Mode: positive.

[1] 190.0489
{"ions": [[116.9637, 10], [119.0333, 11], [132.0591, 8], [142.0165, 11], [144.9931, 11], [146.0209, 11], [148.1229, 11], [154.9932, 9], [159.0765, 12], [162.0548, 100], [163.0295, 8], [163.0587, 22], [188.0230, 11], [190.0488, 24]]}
Composition C10H8NO3+; not identified further. A better scan would help confirm this. Retention 1.5 min.

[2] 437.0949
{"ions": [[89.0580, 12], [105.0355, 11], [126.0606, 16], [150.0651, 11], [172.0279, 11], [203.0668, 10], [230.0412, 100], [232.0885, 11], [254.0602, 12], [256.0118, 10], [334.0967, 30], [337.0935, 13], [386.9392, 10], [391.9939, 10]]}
Tentative composition C20H18N2NaO8+. A better scan would help confirm this. Retention 1.6 min.
Assigned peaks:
  337.0935: C16H17O8+
  230.0412: C10H9NNaO4+

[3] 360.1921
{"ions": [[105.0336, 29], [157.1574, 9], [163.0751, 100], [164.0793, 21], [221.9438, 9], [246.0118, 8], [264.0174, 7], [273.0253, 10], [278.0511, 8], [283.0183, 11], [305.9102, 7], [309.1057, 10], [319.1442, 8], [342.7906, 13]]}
Tentative composition C19H26N3O4+. Retention 1.6 min.
Assigned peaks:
  163.0751: C10H11O2+
  105.0336: C7H5O+

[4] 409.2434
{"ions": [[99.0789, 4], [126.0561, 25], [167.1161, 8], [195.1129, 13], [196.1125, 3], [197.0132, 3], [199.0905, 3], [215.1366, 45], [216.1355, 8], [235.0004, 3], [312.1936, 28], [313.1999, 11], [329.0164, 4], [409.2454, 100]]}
Likely formula C20H32N4O5 ([M+H]+, ion C20H33N4O5+). Likely class: Polypeptides. Retention 1.6 min.
Assigned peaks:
  216.1355: C9H18N3O3+
  196.1125: C14H14N+
  195.1129: C10H15N2O2+
  126.0561: C6H8NO2+
Ranked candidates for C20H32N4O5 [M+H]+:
  CC(C)C(NC(=O)C1CCCN1C(=O)C1CCCN1C(=O)C1CCCN1)C(=O)O (in silico) (0.23)
  other (0.77)

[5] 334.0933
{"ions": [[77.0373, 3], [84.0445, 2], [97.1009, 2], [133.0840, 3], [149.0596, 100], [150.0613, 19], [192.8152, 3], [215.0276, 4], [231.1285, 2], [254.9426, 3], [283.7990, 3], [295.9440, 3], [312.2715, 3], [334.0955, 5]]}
Unassigned. Retention 1.7 min.

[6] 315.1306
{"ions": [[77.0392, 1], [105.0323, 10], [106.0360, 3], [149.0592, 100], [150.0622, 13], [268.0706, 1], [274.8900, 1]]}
Tentative composition C15H20N2NaO4+. This ion alone may not settle the call. Retention 1.7 min.
Assigned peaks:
  149.0592: C9H9O2+

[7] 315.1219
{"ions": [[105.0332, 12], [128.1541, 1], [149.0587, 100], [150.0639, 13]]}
Likely Diethylene glycol dibenzoate, O=C(OCCOCCOC(=O)c1ccccc1)c1ccccc1 (C18H18O5, [M+H]+). Retention 1.8 min.
Assigned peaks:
  149.0587: C9H9O2+
  105.0332: C7H5O+ benzoyl
Ranked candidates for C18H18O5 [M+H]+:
  Diethylene glycol dibenzoate, O=C(OCCOCCOC(=O)c1ccccc1)c1ccccc1 (0.84)
  other (0.16)

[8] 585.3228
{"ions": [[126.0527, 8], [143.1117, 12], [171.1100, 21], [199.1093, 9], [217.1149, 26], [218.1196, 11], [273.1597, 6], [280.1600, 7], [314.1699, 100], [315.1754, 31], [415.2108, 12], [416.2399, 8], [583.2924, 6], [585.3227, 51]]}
Likely formula C26H44N6O9 ([M+H]+, ion C26H45N6O9+). Likely class: Polypeptides. A better scan would help confirm this. Retention 1.8 min.
Assigned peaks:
  585.3227: C26H45N6O9+ precursor
  416.2399: C19H34N3O7+
  280.1600: C9H22N5O5+
  273.1597: C16H21N2O2+
  199.1093: C9H15N2O3+
Ranked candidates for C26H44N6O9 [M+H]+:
  CC(N)C(=O)NC(C(=O)NC(C(=O)N1CCCC1C(=O)N1CCCC1C(=O)NC(C(=O)O)C(C)O)C(C)O)C(C)C (in silico) (0.14)
  other (0.86)

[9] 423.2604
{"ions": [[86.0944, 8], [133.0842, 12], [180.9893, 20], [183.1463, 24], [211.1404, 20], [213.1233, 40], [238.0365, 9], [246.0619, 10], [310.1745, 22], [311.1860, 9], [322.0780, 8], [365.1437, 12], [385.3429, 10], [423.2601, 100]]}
Tentative composition C21H35N4O5+. Retention 1.9 min.

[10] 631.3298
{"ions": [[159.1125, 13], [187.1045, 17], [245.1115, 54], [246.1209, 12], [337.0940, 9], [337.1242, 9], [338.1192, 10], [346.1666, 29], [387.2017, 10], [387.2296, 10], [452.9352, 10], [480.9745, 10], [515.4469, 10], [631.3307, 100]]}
Likely formula C27H46N6O11 ([M+H]+, ion C27H47N6O11+). A better scan would help confirm this. Retention 1.9 min.
Assigned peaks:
  631.3307: C27H47N6O11+ precursor
  387.2296: C22H31N2O4+
  246.1209: C8H16N5O4+
  159.1125: C7H15N2O2+

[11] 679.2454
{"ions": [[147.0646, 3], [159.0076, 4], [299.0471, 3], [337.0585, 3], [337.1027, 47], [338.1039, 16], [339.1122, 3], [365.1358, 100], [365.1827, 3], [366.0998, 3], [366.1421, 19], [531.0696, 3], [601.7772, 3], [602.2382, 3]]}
Unknown. Retention 2.0 min.

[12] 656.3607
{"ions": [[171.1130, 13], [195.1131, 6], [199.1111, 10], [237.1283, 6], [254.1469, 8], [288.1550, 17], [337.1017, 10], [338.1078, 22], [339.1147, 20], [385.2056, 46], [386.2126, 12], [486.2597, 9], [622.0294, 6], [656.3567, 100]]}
Likely formula C29H49N7O10 ([M+H]+, ion C29H50N7O10+). A better scan would help confirm this. Retention 2.0 min.
Assigned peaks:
  656.3567: C29H50N7O10+ precursor
  254.1469: C7H20N5O5+
  237.1283: C17H17O+
  199.1111: C14H15O+
  195.1131: C10H15N2O2+
  171.1130: C8H15N2O2+
Ranked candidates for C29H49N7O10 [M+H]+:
  CC(N)C(=O)NC(C(=O)NC(C(=O)N1CCCC1C(=O)N1CCCC1C(=O)NC(C(=O)NC(C)C(=O)O)C(C)O)C(C)O)C(C)C (in silico) (0.11)
  other (0.89)

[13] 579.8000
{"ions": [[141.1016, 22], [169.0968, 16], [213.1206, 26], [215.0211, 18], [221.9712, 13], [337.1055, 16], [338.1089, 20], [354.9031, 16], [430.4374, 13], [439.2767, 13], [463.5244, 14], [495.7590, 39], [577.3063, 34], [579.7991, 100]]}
Unknown. Retention 2.1 min.

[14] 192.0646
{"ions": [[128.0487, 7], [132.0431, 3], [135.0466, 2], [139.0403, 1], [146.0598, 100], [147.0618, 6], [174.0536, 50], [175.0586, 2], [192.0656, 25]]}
Likely formula C10H9NO3 ([M+H]+, ion C10H10NO3+). A better scan would help confirm this. Retention 2.1 min.
Assigned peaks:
  192.0656: C10H10NO3+ precursor
  146.0598: C9H8NO+ loss of CH2O2
  128.0487: C9H6N+ loss of CH2O2 + H2O
Ranked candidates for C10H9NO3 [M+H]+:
  (2-oxo-2,3-dihydro-1H-indol-3-yl)acetic acid, O=C(O)CC1C(O)=Nc2ccccc21 (0.44)
  5-hydroxyindole-3-acetic acid, O=C(O)Cc1c[nH]c2ccc(O)cc12 (0.04)
  other (0.52)

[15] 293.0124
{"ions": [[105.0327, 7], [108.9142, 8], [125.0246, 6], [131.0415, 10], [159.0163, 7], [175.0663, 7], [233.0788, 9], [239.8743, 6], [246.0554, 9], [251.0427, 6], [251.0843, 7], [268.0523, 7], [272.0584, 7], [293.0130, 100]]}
Tentative composition C9H10N4NaO2S2+. A better scan would help confirm this. Retention 2.2 min.

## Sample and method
Source: Homo sapiens
Acquired on: impact
Material: feces
Method: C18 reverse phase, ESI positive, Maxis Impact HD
Extract: ethanol-water (9:1)
Clinical group: healthy
Time: day 0
Project: Malawi Legume Study
Tags: Stool, metabolomics
